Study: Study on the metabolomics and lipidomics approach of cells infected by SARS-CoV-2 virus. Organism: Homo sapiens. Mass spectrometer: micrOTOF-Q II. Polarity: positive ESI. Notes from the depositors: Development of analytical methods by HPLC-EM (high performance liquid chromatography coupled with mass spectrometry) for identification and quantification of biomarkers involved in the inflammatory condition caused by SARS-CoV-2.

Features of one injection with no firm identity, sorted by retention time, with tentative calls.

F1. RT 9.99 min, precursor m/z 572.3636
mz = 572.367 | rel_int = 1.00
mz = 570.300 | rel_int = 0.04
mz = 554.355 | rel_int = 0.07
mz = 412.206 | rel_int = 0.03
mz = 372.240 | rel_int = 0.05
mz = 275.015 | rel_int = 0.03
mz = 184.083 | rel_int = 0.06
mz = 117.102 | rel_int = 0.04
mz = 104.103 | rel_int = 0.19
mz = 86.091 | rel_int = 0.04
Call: Ion formula probably C28H56NNaO7P+.

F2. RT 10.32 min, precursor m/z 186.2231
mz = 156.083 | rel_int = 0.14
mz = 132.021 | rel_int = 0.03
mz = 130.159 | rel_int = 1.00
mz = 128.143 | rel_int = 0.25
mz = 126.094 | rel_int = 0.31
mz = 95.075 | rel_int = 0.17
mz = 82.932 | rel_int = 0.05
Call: By mass alone: 130.159 C8H20N+.

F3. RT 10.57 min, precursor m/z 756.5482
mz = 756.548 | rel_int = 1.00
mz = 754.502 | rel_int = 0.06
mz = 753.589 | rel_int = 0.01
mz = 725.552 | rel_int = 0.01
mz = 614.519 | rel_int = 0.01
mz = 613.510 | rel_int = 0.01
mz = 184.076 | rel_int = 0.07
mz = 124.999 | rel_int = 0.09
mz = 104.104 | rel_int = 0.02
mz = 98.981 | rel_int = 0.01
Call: Ion formula C42H79NO8P+; adduct and structure open.

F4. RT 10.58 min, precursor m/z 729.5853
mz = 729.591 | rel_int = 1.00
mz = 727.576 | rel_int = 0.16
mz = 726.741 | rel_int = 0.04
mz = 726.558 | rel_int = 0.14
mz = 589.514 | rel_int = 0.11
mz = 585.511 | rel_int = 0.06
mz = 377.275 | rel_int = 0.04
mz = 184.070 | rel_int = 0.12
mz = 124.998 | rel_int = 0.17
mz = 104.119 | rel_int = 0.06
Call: Likely the lipid SM 36:2;O2 (C41H81N2O6P, [M+H]+).

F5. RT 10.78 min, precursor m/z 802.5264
mz = 802.535 | rel_int = 1.00 | id = C44H78NNaO8P+ precursor
mz = 746.477 | rel_int = 0.36
mz = 745.475 | rel_int = 0.74 | id = C41H71NaO8P+ (C3H7N lost)
mz = 744.450 | rel_int = 0.12 | id = C40H68NNaO8P+ (C4H10 lost)
mz = 743.457 | rel_int = 0.12 | id = C41H69NaO8P+ (C3H9N lost)
mz = 621.478 | rel_int = 0.33
mz = 313.265 | rel_int = 0.19
mz = 146.984 | rel_int = 0.26 | id = C4H4O4P+
mz = 124.997 | rel_int = 0.14
mz = 105.068 | rel_int = 0.13
Call: Ion C44H78NNaO8P+, likely [M+Na]+ of C44H78NO8P; structure open. Likely class: Glycerophospholipids.

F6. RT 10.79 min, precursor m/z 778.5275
mz = 778.534 | rel_int = 1.00 | id = C44H77NO8P+ precursor
mz = 760.508 | rel_int = 0.05
mz = 720.448 | rel_int = 0.08
mz = 719.452 | rel_int = 0.13
mz = 264.258 | rel_int = 0.05
mz = 184.076 | rel_int = 0.57 | id = C12H10NO+
mz = 124.998 | rel_int = 0.69 | id = C2H6O4P+
mz = 109.101 | rel_int = 0.04 | id = C8H13+
mz = 104.107 | rel_int = 0.15 | id = C5H14NO+
mz = 98.981 | rel_int = 0.16
Call: Ion C44H77NO8P+, likely [M+H]+ of C44H76NO8P; structure open. Likely class: Glycerophospholipids.

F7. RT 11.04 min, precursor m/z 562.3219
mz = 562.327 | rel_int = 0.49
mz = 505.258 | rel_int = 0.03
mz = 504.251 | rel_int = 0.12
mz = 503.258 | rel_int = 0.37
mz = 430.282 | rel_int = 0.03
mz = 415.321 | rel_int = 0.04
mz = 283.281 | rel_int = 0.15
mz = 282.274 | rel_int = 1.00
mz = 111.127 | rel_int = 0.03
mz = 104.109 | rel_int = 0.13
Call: Ion formula probably C26H54KNO7P+. This ion alone may not settle the call. Some main peaks are unassigned, so the spectrum may be mixed.

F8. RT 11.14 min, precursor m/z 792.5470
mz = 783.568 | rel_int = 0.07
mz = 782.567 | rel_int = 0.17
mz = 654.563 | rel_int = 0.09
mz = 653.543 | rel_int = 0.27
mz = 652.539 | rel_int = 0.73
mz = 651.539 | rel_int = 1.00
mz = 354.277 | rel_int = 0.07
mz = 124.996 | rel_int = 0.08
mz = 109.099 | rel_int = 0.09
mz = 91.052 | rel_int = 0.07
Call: Ion formula C45H79NO8P+; adduct and structure open.

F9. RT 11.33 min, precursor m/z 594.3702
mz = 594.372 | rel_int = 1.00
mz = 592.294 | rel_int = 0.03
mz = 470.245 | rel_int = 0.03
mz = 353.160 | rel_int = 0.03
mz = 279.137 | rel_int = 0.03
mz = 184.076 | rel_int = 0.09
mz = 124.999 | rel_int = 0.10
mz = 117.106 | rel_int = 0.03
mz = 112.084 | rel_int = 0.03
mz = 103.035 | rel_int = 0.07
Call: Ion formula probably C29H57NO9P+.

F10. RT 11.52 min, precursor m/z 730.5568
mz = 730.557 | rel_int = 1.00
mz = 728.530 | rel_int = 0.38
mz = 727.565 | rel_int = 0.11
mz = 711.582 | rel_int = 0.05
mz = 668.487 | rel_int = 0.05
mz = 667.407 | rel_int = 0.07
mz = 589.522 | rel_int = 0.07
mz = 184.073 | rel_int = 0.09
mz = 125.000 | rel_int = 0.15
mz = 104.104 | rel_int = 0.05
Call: No confident match or formula.

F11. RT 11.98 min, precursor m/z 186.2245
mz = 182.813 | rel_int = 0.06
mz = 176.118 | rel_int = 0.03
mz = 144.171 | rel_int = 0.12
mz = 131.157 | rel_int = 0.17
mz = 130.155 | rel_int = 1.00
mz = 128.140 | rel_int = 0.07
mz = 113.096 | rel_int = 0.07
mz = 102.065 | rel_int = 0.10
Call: Unknown.

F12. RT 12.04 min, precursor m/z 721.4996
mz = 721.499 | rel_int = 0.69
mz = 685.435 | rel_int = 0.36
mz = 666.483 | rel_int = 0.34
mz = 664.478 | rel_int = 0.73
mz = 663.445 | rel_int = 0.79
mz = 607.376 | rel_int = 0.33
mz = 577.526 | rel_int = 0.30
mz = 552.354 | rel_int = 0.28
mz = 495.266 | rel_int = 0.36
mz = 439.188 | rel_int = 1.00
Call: No annotation.

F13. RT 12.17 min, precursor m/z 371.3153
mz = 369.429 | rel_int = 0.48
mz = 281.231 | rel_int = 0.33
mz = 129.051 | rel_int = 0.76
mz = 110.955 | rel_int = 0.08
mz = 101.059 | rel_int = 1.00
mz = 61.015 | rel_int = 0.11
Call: Ion formula probably C22H43O4+. A better scan would help confirm this. Some main peaks are unassigned, so the spectrum may be mixed.
